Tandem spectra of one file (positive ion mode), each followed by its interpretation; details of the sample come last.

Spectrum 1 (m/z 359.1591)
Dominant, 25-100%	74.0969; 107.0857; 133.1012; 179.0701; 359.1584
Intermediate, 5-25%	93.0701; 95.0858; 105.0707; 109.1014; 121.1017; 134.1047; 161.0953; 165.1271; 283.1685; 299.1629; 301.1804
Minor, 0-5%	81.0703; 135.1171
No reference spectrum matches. No formula scored well. Low-mass fragments fit 109.1014 C8H13+, 107.0857 C8H11+, 95.0858 C7H11+, 93.0701 C7H9+, 74.0969 C4H12N+. RT = 8.8 min

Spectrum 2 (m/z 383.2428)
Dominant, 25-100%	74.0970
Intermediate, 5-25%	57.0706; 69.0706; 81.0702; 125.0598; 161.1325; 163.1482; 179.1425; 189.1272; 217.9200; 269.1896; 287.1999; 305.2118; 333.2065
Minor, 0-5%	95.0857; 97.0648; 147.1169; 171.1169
Composition C21H35O6+; not identified further. Another ion of the same compound would help confirm this. Much of the strong signal is not assigned to this ion. RT = 9.0 min

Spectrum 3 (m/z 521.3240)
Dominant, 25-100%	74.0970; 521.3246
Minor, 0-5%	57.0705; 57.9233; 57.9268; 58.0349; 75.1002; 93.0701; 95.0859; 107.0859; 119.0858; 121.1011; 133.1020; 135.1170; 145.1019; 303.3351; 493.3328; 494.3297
Ion formula probably C31H46NaO5+. Another ion of the same compound would help confirm this. RT = 9.1 min

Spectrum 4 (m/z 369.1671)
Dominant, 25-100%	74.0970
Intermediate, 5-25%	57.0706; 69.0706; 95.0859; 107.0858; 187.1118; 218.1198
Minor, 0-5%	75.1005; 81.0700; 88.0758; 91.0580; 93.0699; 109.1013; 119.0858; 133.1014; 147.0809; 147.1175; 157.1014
Composition C20H26NaO5+; not identified further. Another ion of the same compound would help confirm this. Much of the strong signal is not assigned to this ion. RT = 9.1 min

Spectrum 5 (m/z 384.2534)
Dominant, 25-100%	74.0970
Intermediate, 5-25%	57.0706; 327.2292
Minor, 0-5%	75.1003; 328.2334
Ion formula probably C24H34NO3+. This scan alone may not settle the call. RT = 9.1 min.
Peak assignments: 57.0706 C4H9+ | 74.0970 C4H12N+

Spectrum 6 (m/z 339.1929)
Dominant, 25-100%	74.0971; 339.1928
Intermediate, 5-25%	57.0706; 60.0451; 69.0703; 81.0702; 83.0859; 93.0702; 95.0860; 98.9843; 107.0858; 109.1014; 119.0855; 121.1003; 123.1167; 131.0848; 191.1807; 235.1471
Ion formula probably C20H28NaO3+. RT = 9.0 min.
Peak assignments: 57.0706 C4H9+ | 69.0703 C5H9+ | 81.0702 C6H9+ | 83.0859 C6H11+ | 93.0702 C7H9+ | 95.0860 C7H11+ | 107.0858 C8H11+ | 109.1014 C8H13+ | 119.0855 C9H11+ | 123.1167 C9H15+ | 131.0848 C10H11+ | 191.1807 C14H23+ | 339.1928 C20H28NaO3+ precursor
Chance of each structure for C20H28O3 [M+Na]+: Trazeolide, Cc1cc2c(cc1C(=O)CCC(=O)O)C(C(C)C)C(C)C2(C)C 0.10 | Pisiferic acid, CC(C)c1cc2c(cc1O)C1(C(=O)O)CCCC(C)(C)C1CC2 0.10 | CC(C)(O)c1ccc2c(c1)CCC1C(C)(C(=O)O)CCCC21C 0.06 | none of these 0.74

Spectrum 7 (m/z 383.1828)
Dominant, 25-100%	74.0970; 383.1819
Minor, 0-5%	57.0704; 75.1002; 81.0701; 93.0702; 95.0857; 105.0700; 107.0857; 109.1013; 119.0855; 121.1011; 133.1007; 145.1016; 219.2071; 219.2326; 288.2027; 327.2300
Ion formula probably C21H28NaO5+. RT = 8.8 min

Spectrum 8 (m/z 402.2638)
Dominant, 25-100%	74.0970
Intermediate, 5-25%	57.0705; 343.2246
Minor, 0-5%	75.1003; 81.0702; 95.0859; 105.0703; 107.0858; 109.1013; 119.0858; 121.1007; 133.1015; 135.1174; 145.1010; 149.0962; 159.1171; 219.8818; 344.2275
Ion formula probably C24H36NO4+. Another ion of the same compound would help confirm this. RT = 9.1 min.
Peak assignments: 57.0705 C4H9+ | 74.0970 C4H12N+ | 95.0859 C7H11+ | 109.1013 C8H13+

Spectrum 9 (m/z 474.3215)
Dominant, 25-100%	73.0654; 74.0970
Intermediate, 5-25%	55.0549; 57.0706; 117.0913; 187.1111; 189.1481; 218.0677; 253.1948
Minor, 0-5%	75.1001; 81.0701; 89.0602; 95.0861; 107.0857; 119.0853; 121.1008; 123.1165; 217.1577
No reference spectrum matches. No formula scored well. Low-mass fragments fit 117.0913 C6H13O2+, 74.0970 C4H12N+. RT = 9.0 min

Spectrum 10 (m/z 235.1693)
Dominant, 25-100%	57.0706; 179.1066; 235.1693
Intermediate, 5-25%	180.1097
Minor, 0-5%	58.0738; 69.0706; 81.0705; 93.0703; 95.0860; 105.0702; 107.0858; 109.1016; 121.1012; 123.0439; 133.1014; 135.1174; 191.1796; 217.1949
[M+H]+ of C15H22O2, probably 3,5-Ditert-butyl-4-hydroxybenzaldehyde, CC(C)(C)c1cc(C=O)cc(C(C)(C)C)c1O. RT = 9.1 min.
Peak assignments: 57.0706 C4H9+ (piece *C(C)(C)C) | 69.0706 C5H9+ | 81.0705 C6H9+ | 93.0703 C7H9+ | 95.0860 C7H11+ | 105.0702 C8H9+ | 107.0858 C8H11+ | 109.1016 C8H13+ | 123.0439 C7H7O2+ | 135.1174 C10H15+ | 179.1066 C11H15O2+ (piece *c1cc(C=O)cc(C(C)(C)C)c1O) | 191.1796 C14H23+ | 235.1693 C15H23O2+ precursor
Chance of each structure for C15H22O2 [M+H]+: 3,5-Ditert-butyl-4-hydroxybenzaldehyde, CC(C)(C)c1cc(C=O)cc(C(C)(C)C)c1O 0.83 | 3,5-Di-tert-butylsalicylaldehyde, CC(C)(C)c1cc(C=O)c(O)c(C(C)(C)C)c1 0.06 | none of these 0.11

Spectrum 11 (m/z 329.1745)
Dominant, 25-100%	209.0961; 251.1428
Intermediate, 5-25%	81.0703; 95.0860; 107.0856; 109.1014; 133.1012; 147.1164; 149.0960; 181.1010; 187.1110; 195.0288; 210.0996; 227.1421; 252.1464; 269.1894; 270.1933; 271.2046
Ion C20H25O4+, likely [M+H]+ of C20H24O4; structure open. RT = 9.1 min.
Peak assignments: 81.0703 C6H9+ | 95.0860 C7H11+ | 107.0856 C8H11+ | 109.1014 C8H13+ | 147.1164 C11H15+ | 149.0960 C10H13O+ | 181.1010 C14H13+ | 209.0961 C15H13O+ | 251.1428 C18H19O+

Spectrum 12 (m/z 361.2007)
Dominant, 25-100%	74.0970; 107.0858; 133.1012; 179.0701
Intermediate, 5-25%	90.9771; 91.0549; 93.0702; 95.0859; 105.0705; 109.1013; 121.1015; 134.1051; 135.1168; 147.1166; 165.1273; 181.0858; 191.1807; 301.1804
Ion C21H29O5+, likely [M+H]+ of C21H28O5; structure open. RT = 8.8 min.
Peak assignments: 91.0549 C7H7+ | 93.0702 C7H9+ | 95.0859 C7H11+ | 105.0705 C8H9+ | 107.0858 C8H11+ | 109.1013 C8H13+ | 135.1168 C10H15+ | 147.1166 C11H15+ | 165.1273 C11H17O+ | 179.0701 C10H11O3+ | 181.0858 C10H13O3+ | 301.1804 C19H25O3+

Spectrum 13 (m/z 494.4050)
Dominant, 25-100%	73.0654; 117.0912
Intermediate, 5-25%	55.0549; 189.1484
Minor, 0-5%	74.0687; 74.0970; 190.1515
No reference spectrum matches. Tentative formulas, best first: C26H56NO7+, score 0.83. Assuming C26H56NO7+: main product ions: 189.1484 C10H21O3+, 117.0912 C6H13O2+, 73.0654 C4H9O+, 55.0549 C4H7+. RT = 9.1 min

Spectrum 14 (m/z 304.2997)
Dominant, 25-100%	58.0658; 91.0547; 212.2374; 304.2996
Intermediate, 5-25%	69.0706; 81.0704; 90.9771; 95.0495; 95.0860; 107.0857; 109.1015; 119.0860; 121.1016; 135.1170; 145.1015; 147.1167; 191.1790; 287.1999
[M]+ of C21H38N; probably Benzododecinium, CCCCCCCCCCCC[N+](C)(C)Cc1ccccc1 or a near isomer. This scan alone may not settle the call. RT = 9.1 min.
Peak assignments: 58.0658 C3H8N+ | 69.0706 C5H9+ | 81.0704 C6H9+ | 91.0547 C7H7+ | 95.0860 C7H11+ | 107.0857 C8H11+ | 109.1015 C8H13+ | 119.0860 C9H11+ | 135.1170 C10H15+ | 145.1015 C11H13+ | 147.1167 C11H15+ | 191.1790 C14H23+ | 212.2374 C14H30N+ | 304.2996 C21H38N+ precursor
Chance of each structure for C21H38N [M]+: Benzododecinium, CCCCCCCCCCCC[N+](C)(C)Cc1ccccc1 0.79 | none of these 0.21

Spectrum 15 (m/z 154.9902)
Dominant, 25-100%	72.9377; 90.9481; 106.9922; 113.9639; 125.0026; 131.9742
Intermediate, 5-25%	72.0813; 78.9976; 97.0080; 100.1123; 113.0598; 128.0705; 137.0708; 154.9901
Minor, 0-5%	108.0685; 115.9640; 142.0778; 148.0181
Reads as iron adduct ion (FeC4H7N2O+). RT = 8.9 min

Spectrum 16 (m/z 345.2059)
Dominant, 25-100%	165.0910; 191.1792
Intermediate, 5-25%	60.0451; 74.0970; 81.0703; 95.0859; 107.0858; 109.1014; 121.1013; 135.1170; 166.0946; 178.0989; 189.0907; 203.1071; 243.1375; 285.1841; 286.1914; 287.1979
Ion C21H29O4+, likely [M+H]+ of C21H28O4; structure open. RT = 8.8 min.
Peak assignments: 81.0703 C6H9+ | 95.0859 C7H11+ | 107.0858 C8H11+ | 109.1014 C8H13+ | 135.1170 C10H15+ | 165.0910 C10H13O2+ | 178.0989 C11H14O2+• | 189.0907 C12H13O2+ | 191.1792 C14H23+ | 203.1071 C13H15O2+ | 243.1375 C16H19O2+

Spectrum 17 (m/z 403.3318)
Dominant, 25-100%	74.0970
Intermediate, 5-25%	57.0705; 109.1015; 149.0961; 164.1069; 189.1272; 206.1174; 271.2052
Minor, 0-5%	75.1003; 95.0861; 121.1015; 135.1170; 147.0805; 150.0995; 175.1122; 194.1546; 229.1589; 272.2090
Ion formula probably C25H43N2O2+. RT = 9.0 min.
Peak assignments: 57.0705 C4H9+ | 74.0970 C4H12N+ | 109.1015 C8H13+ | 149.0961 C10H13O+ | 164.1069 C10H14NO+ | 189.1272 C13H17O+ | 206.1174 C12H16NO2+ | 271.2052 C19H27O+

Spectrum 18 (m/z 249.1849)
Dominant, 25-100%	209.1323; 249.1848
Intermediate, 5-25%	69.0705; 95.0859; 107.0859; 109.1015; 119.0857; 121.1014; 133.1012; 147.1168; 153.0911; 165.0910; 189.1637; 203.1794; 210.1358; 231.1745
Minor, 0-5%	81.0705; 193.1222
Ion C16H25O2+, likely [M+H]+ of C16H24O2; structure open. RT = 8.9 min.
Peak assignments: 69.0705 C5H9+ | 81.0705 C6H9+ | 95.0859 C7H11+ | 107.0859 C8H11+ | 109.1015 C8H13+ | 119.0857 C9H11+ | 147.1168 C11H15+ | 153.0911 C9H13O2+ | 165.0910 C10H13O2+ | 189.1637 C14H21+ | 193.1222 C12H17O2+ | 203.1794 C15H23+ | 231.1745 C16H23O+ | 249.1848 C16H25O2+ precursor

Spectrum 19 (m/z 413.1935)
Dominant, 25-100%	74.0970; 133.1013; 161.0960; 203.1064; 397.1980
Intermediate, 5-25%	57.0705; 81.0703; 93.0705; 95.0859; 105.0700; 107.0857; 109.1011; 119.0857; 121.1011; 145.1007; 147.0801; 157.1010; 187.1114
Ion C22H30NaO6+, likely [M+Na]+ of C22H30O6; structure open. RT = 9.0 min.
Peak assignments: 57.0705 C4H9+ | 81.0703 C6H9+ | 93.0705 C7H9+ | 95.0859 C7H11+ | 105.0700 C8H9+ | 107.0857 C8H11+ | 109.1011 C8H13+ | 119.0857 C9H11+ | 145.1007 C11H13+ | 147.0801 C10H11O+ | 157.1010 C12H13+ | 161.0960 C11H13O+ | 187.1114 C13H15O+ | 203.1064 C13H15O2+

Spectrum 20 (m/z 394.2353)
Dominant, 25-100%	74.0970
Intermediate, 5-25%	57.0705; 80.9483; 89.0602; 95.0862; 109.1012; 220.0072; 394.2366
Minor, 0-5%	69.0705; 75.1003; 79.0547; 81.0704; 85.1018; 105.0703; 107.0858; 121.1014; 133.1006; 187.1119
Ion formula probably C23H33NNaO3+. Another ion of the same compound would help confirm this. RT = 9.0 min.
Peak assignments: 57.0705 C4H9+ | 69.0705 C5H9+ | 74.0970 C4H12N+ | 81.0704 C6H9+ | 95.0862 C7H11+ | 109.1012 C8H13+ | 187.1119 C13H15O+ | 394.2366 C23H33NNaO3+ precursor

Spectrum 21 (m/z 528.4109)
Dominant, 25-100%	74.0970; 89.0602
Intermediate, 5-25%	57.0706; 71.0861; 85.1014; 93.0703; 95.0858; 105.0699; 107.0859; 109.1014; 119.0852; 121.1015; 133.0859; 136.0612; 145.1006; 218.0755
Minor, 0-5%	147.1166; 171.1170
Composition C26H58NO9+; not identified further. This scan alone may not settle the call. RT = 8.9 min.
Peak assignments: 57.0706 C4H9+ | 71.0861 C5H11+ | 85.1014 C6H13+ | 89.0602 C4H9O2+ | 93.0703 C7H9+ | 95.0858 C7H11+ | 105.0699 C8H9+ | 107.0859 C8H11+ | 109.1014 C8H13+ | 119.0852 C9H11+ | 145.1006 C11H13+ | 147.1166 C11H15+ | 171.1170 C13H15+

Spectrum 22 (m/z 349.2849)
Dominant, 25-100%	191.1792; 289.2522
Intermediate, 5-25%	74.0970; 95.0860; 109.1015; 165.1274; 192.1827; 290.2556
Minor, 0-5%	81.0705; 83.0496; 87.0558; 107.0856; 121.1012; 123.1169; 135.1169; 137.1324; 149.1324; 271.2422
Ion formula probably C21H37N2O2+. RT = 9.1 min.
Peak assignments: 74.0970 C4H12N+ | 83.0496 C5H7O+ | 95.0860 C7H11+ | 109.1015 C8H13+ | 135.1169 C10H15+ | 137.1324 C10H17+ | 165.1274 C11H17O+ | 191.1792 C14H23+ | 289.2522 C20H33O+

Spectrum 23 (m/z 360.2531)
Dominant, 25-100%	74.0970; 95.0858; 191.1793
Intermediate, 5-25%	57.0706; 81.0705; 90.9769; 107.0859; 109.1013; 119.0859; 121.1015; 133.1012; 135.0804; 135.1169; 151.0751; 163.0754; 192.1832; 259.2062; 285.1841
Ion C22H34NO3+, likely [M+H]+ of C22H33NO3; structure open. RT = 9.1 min.
Peak assignments: 57.0706 C4H9+ | 74.0970 C4H12N+ | 81.0705 C6H9+ | 95.0858 C7H11+ | 107.0859 C8H11+ | 109.1013 C8H13+ | 119.0859 C9H11+ | 135.0804 C9H11O+ | 135.1169 C10H15+ | 151.0751 C9H11O2+ | 163.0754 C10H11O2+ | 191.1793 C14H23+ | 259.2062 C18H27O+

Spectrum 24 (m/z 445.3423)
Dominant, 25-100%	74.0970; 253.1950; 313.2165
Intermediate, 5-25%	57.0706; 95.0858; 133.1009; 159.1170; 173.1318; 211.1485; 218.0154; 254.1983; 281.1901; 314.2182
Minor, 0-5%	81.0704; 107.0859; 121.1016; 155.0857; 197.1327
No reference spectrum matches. No formula scored well. Low-mass fragments fit 159.1170 C12H15+, 95.0858 C7H11+. RT = 9.0 min

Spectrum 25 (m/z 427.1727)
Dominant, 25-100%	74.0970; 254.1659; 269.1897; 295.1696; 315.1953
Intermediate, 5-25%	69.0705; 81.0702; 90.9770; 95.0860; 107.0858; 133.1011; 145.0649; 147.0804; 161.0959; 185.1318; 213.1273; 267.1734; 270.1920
Ion formula probably C22H28NaO7+. Another ion of the same compound would help confirm this. RT = 8.9 min.
Peak assignments: 69.0705 C5H9+ | 81.0702 C6H9+ | 95.0860 C7H11+ | 107.0858 C8H11+ | 145.0649 C10H9O+ | 147.0804 C10H11O+ | 161.0959 C11H13O+ | 185.1318 C14H17+ | 213.1273 C15H17O+ | 254.1659 C18H22O+• | 269.1897 C19H25O+ | 295.1696 C20H23O2+ | 315.1953 C20H27O3+

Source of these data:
Source given for the study: environmental samples
MS platform: Q Exactive HF
Preparation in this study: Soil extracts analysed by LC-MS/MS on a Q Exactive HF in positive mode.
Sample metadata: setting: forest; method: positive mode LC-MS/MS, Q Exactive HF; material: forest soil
Title: Tuebingen Forest Soil Meta-Metabolome
